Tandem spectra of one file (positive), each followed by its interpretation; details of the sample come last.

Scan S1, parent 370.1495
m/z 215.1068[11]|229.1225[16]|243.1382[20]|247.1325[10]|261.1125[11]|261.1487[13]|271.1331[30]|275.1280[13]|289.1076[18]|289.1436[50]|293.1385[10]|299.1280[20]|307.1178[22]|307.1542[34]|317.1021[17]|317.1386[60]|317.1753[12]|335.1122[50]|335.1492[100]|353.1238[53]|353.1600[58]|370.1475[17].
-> Fragment formulas: 353.1238 C17H21O8+, 335.1122 C17H19O7+. Likely formula C17H20O8 ([M+NH4]+, ion C17H24NO8+). RT 52 s.

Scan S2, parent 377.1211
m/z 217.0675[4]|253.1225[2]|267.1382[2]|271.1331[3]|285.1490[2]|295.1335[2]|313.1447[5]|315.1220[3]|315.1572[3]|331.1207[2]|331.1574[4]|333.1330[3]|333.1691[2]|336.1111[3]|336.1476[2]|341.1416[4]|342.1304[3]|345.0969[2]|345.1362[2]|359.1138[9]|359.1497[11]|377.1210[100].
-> Ion formula C17H22NaO8+; adduct and structure open. Another ion of the same compound would help confirm this. RT 46 s.

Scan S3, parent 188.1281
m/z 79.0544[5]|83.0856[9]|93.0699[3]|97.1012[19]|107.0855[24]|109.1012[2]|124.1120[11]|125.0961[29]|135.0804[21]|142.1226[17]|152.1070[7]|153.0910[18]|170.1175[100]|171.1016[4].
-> Fragment formulas: 170.1175 C9H16NO2+, 135.0804 C9H11O+, 125.0961 C8H13O+, 107.0855 C8H11+. Tentatively 9-amino-9-oxononanoic acid, NC(=O)CCCCCCCC(=O)O (C9H17NO3, [M+H]+). Class: Fatty Acyls. RT 50 s.
Possible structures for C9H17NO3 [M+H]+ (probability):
0.53 9-amino-9-oxononanoic acid, NC(=O)CCCCCCCC(=O)O
0.07 8-amino-7-oxononanoic acid, CC(N)C(=O)CCCCCC(=O)O
0.05 8-amino-2-methyl-8-oxooctanoic acid, CC(CCCCCC(N)=O)C(=O)O
0.35 none of these

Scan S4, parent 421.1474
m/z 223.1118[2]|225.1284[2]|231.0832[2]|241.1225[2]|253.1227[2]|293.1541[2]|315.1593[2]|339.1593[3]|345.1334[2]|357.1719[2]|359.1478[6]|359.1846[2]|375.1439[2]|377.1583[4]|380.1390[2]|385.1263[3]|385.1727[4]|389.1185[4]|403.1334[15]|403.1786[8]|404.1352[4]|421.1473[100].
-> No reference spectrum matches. No confident formula. Neutral losses: 2 H2O to 385.1263, CO2 to 377.1583. RT 46 s.

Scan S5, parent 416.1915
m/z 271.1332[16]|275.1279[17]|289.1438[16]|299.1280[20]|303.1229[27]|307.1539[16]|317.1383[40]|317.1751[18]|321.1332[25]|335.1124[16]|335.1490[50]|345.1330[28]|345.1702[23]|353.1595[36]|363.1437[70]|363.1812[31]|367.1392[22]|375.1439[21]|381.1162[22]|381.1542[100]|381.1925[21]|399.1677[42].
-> Likely formula C19H26O9 ([M+NH4]+, ion C19H30NO9+). RT 49 s.

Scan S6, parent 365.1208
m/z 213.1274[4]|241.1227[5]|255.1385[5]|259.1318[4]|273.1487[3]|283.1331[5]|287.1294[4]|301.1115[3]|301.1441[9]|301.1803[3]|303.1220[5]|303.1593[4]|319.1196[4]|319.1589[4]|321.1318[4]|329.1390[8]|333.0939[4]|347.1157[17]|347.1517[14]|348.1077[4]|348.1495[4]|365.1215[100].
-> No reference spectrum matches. No confident formula. Neutral losses: CH4O to 333.0939, CO2 to 321.1318. RT 46 s.

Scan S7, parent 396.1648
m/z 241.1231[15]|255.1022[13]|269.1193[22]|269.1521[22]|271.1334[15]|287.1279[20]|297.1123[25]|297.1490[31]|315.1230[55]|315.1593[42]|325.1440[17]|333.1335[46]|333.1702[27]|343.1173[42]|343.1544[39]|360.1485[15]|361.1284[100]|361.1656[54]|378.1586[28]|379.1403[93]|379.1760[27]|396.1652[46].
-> Fragment formulas: 361.1284 C19H21O7+, 315.1230 C18H19O5+. Likely formula C19H22O8 ([M+NH4]+, ion C19H26NO8+). RT 45 s.

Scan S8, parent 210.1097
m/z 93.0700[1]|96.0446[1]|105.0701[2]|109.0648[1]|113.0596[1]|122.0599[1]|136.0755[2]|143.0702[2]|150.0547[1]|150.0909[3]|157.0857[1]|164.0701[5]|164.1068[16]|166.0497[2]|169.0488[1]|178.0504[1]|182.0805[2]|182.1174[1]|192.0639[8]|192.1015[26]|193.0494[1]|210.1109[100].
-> Ion formula C9H17NNaO3+; adduct and structure open. Another ion of the same compound would help confirm this. RT 50 s.

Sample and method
Source given for the study: environmental samples
Acquired on: Q Exactive
Run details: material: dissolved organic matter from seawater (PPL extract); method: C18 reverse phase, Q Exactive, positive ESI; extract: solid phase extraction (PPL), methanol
Dataset: Lab ETNP 2017 and 2018
